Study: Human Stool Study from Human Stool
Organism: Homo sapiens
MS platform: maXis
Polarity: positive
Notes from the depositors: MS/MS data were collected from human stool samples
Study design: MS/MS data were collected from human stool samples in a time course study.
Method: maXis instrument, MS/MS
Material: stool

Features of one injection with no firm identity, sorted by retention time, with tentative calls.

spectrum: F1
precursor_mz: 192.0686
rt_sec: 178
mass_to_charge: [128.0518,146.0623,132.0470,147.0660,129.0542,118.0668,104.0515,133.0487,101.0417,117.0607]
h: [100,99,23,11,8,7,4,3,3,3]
assignment: ["C6H10NS+ (loss of CH2O2 + H2O)","C6H12NOS+ (loss of CH2O2)","C5H10NOS+ (loss of C2H4O2)",null,null,"C5H12NS+ (loss of C2H2O3)",null,null,null,null]
Interpretation: Tentatively N-acetyl-dl-methionine, CSCCC(NC(C)=O)C(=O)O (C7H13NO3S, [M+H]+).
Ranked candidates for C7H13NO3S [M+H]+: N-acetyl-dl-methionine, CSCCC(NC(C)=O)C(=O)O (52%); CC(=O)CNC(CCS)C(=O)O (5%); something else (43%)

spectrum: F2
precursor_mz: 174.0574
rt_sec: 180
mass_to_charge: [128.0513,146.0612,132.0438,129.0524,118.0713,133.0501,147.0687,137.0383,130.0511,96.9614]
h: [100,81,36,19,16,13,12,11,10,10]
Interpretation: Ion formula probably C7H12NO2S+. This ion alone may not settle the call.

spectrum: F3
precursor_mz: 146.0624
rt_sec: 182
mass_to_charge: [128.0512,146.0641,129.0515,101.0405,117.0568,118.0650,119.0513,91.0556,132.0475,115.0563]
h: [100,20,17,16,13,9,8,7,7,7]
assignment: ["C6H10NS+ (loss of H2O)","precursor",null,"C5H9S+ (loss of CH3NO)",null,null,"C5H11OS+ (loss of HCN)",null,"C5H10NOS+ (loss of CH2)",null]
Interpretation: Ion formula probably C6H12NOS+. This spectrum alone may not be enough to confirm it.

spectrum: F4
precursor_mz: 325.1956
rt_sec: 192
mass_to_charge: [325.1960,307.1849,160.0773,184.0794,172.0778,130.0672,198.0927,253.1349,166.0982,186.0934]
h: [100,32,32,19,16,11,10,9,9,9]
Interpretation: Neutral losses: H2O to 307.1849. Tentative formulas, best first: C17H29N2O2S+ (88% of fragment height). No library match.

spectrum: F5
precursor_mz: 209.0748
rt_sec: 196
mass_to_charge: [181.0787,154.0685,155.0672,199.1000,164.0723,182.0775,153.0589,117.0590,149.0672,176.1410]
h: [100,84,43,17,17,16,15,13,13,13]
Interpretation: Neutral losses: CO to 181.0787. Formula: undetermined. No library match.

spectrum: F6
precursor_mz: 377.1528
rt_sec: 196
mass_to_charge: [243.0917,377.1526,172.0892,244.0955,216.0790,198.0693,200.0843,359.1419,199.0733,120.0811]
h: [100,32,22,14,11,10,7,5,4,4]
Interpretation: Tentative formulas, best first: C19H25N2O4S+ (91% of fragment height). The first would be C19H24N2O4S as [M+H]+. Under C19H25N2O4S+: fragment formulas: 359.1419 C19H23N2O3S+, 243.0917 C17H11N2+, 216.0790 C16H10N+. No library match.

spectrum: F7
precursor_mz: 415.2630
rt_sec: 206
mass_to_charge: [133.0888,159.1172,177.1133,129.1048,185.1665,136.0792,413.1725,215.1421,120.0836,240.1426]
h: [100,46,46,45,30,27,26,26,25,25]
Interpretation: Tentative formulas, best first: C21H39N2O4S+ (84% of fragment height). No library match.

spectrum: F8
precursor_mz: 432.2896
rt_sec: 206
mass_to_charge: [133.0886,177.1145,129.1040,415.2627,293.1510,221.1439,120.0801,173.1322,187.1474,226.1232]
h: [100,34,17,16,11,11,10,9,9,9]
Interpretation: Neutral losses: NH3 to 415.2627. Tentative formulas, best first: C21H42N3O4S+ (96% of fragment height); C24H38N3O4+ (87% of fragment height). The first would be C21H41N3O4S as [M+H]+. Under C21H42N3O4S+: assigned ions: 415.2627 C21H39N2O4S+, 293.1510 C12H25N2O4S+, 187.1474 C14H19+, 173.1322 C13H17+, 129.1040 C6H13N2O+, 120.0801 C8H10N+. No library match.

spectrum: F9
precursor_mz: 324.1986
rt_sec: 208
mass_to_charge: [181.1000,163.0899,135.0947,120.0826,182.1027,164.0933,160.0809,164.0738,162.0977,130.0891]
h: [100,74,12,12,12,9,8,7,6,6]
assignment: ["C14H13+",null,null,"C8H10N+",null,null,null,null,null,null]
Interpretation: Ion formula probably C21H26NO2+. This scan alone may not settle the call.

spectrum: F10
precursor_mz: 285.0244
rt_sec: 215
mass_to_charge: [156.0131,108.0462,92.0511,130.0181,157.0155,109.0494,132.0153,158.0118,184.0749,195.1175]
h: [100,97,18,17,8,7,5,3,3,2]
assignment: ["C6H6NO2S+ from *S(=O)(=O)c1ccc(N)cc1",null,null,null,null,null,null,null,null,null]
Interpretation: Likely Sulfachloropyridazine, Nc1ccc(S(=O)(=O)Nc2ccc(Cl)nn2)cc1 (C10H9ClN4O2S, [M+H]+). Class: Benzene and substituted derivatives.
Ranked candidates for C10H9ClN4O2S [M+H]+: Sulfachloropyridazine, Nc1ccc(S(=O)(=O)Nc2ccc(Cl)nn2)cc1 (82%); Sulfaclozine, Nc1ccc(S(=O)(=O)Nc2cncc(Cl)n2)cc1 (6%); something else (12%)

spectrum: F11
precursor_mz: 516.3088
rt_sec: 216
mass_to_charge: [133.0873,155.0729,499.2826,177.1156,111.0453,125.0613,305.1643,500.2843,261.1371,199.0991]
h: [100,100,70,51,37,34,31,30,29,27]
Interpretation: Neutral losses: NH3 to 499.2826. Fragments with one fitting formula: 125.0613 C7H9O2+. Tentative formulas, best first: C25H46N3O6S+ (100% of fragment height). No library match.

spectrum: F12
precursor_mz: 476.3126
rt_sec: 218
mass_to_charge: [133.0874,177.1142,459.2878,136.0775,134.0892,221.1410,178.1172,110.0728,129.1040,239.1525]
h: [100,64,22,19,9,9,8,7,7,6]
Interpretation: Neutral losses: NH3 to 459.2878. Tentative formulas, best first: C26H42N3O5+ (89% of fragment height). Under C26H42N3O5+: fragment formulas: 459.2878 C26H39N2O5+, 239.1525 C16H19N2+, 136.0775 C8H10NO+, 129.1040 C6H13N2O+. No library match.

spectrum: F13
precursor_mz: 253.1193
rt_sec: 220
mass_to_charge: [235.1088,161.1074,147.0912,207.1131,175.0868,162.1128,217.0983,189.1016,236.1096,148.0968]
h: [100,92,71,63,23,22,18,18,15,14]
assignment: ["C12H15N2O3+ (loss of H2O)","C10H13N2+ (loss of C2H4O4)","C9H11N2+","C11H15N2O2+ (loss of CH2O2)","C10H11N2O+ (loss of C2H6O3)",null,"C12H13N2O2+ (loss of 2 H2O)","C11H13N2O+ (loss of CH2O2 + H2O)",null,null]
Interpretation: Tentatively 3-ethyl-2,5-pyrazinedipropanoic acid, CCc1nc(CCC(=O)O)cnc1CCC(=O)O (C12H16N2O4, [M+H]+). Class: Diazines.
Ranked candidates for C12H16N2O4 [M+H]+: 3-ethyl-2,5-pyrazinedipropanoic acid, CCc1nc(CCC(=O)O)cnc1CCC(=O)O (50%); Cc1nc(CCC(=O)O)c(C)nc1CCC(=O)O (7%); something else (43%)

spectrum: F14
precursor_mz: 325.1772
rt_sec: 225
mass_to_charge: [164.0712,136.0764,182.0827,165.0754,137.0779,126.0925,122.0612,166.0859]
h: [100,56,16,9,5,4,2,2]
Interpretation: Tentative formulas, best first: C16H25N2O5+ (83% of fragment height). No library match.

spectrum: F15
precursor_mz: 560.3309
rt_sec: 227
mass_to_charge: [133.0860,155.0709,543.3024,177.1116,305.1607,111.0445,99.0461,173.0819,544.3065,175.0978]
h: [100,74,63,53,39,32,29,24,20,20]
assignment: ["C6H13O3+","C8H11O3+","C24H47O13+ (loss of NH3)","C8H17O4+","C14H25O7+","C6H7O2+",null,"C8H13O4+",null,"C8H15O4+"]
Interpretation: Ion C24H50NO13+, likely [M+NH4]+ of C24H46O13; structure open.

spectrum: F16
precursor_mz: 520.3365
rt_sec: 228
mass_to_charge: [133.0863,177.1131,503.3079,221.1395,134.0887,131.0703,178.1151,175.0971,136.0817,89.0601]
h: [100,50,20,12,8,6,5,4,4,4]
assignment: ["C6H13O3+ from *CCOCCOCCO","C8H17O4+ from *CCOCCOCCOCCO","C22H47O12+ (loss of NH3)","C10H21O5+ from *CCOCCOCCOCCOCCO",null,"C6H11O3+",null,"C8H15O4+",null,null]
Interpretation: Likely undecaethylene glycol, OCCOCCOCCOCCOCCOCCOCCOCCOCCOCCOCCO (C22H46O12, [M+NH4]+). Class: Organooxygen compounds.
Ranked candidates for C22H46O12 [M+NH4]+: undecaethylene glycol, OCCOCCOCCOCCOCCOCCOCCOCCOCCOCCOCCO (81%); something else (19%)

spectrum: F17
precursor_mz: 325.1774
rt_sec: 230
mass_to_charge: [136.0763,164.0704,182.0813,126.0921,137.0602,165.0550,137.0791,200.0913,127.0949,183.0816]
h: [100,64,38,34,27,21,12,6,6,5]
assignment: ["C8H10NO+","C9H10NO2+","C9H12NO3+","C7H12NO+","C8H9O2+","C9H9O3+",null,"C9H14NO4+",null,"C13H11O+"]
Interpretation: Ion formula probably C16H25N2O5+. This spectrum alone may not be enough to confirm it.

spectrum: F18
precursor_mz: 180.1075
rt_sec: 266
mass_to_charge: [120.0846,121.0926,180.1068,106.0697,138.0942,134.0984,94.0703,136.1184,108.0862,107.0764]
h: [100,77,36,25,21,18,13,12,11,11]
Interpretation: Neutral losses: CO2 to 136.1184. Formula: undetermined. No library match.

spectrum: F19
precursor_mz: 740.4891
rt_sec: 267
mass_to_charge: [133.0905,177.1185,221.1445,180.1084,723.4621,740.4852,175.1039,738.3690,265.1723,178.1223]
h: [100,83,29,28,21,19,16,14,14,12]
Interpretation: Neutral losses: NH3 to 723.4621. Formula: undetermined. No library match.

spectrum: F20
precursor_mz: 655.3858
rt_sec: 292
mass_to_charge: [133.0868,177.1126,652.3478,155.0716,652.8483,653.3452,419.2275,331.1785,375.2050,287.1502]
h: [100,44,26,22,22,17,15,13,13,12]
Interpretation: Tentative formulas, best first: C38H55O9+ (79% of fragment height). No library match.

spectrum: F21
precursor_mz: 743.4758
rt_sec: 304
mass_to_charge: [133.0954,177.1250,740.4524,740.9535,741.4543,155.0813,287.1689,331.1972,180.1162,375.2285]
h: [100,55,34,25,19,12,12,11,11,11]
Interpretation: Fragments with one fitting formula: 133.0954 C5H13N2O2+. Formula: undetermined. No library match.

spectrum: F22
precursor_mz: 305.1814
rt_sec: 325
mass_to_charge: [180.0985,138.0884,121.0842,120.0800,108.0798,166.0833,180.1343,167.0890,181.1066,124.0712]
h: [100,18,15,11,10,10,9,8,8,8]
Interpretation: Fragments with one fitting formula: 121.0842 C5H13O3+. Tentative formulas, best first: C12H25N4O5+ (88% of fragment height). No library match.

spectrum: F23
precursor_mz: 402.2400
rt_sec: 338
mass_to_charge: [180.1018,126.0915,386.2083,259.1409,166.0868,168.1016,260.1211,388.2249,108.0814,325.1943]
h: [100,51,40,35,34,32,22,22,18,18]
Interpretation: Fragments with one fitting formula: 108.0814 C7H10N+. Formula: undetermined. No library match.

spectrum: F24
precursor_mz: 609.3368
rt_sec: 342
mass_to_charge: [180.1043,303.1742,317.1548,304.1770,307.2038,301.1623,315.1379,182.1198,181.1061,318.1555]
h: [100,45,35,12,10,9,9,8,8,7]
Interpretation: Ion formula probably C33H45N4O7+.

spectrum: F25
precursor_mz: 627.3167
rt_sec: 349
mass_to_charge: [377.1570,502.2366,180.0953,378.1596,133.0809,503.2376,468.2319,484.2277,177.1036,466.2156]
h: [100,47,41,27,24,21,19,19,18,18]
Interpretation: Formula: undetermined. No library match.

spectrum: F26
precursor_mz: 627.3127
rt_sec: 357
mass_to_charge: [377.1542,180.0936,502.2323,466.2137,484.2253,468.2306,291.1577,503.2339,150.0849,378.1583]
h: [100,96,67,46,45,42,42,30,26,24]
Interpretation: Formula: undetermined. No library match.

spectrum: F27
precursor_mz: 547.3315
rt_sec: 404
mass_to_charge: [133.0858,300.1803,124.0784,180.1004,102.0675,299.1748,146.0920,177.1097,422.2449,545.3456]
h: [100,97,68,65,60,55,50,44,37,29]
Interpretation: Ion formula probably C24H51O13+. This scan alone may not settle the call. Some main peaks are unassigned, so the spectrum may be mixed.

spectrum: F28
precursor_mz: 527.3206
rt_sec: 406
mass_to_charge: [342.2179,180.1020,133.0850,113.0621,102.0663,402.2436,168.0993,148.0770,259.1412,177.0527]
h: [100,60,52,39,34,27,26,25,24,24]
assignment: ["C20H28N3O2+","C10H14NO2+",null,null,"C3H8N3O+",null,"C4H14N3O4+","C9H10NO+",null,null]
Interpretation: Ion formula probably C29H43N4O5+. This scan alone may not settle the call.

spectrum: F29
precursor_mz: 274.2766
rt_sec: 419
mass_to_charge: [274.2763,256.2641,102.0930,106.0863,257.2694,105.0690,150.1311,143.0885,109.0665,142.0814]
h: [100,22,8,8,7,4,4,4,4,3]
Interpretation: Ion formula probably C16H36NO2+. This scan alone may not settle the call.

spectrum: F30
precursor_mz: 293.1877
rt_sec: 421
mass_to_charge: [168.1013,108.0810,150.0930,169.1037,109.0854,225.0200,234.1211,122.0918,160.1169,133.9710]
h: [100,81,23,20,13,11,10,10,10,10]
assignment: ["C9H14NO2+","C7H10N+","C9H12NO+",null,null,null,null,null,null,null]
Interpretation: Ion C16H25N2O3+, likely [M+H]+ of C16H24N2O3; structure open. This scan alone may not settle the call.

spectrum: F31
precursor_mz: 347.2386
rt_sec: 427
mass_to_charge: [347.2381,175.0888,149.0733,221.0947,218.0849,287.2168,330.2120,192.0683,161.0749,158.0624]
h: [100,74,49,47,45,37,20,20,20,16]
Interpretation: Neutral losses: NH3 to 330.2120, C2H4O2 to 287.2168. Tentative formulas, best first: C17H35N2O3S+ (86% of fragment height). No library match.

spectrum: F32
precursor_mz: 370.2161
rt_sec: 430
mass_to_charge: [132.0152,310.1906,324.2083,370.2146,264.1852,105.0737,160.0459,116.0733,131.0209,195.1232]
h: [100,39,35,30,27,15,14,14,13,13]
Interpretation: Neutral losses: CH2O2 to 324.2083. Formula: undetermined. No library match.

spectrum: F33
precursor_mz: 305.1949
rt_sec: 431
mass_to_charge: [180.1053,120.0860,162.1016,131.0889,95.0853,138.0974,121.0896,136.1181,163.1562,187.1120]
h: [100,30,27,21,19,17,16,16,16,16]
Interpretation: Fragments with one fitting formula: 163.1562 C6H19N4O+. Formula: undetermined. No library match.

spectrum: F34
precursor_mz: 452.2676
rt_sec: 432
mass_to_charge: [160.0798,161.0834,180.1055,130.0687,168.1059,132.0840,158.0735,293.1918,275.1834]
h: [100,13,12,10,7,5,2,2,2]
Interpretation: Tentative formulas, best first: C21H42NO7S+ (86% of fragment height). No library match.
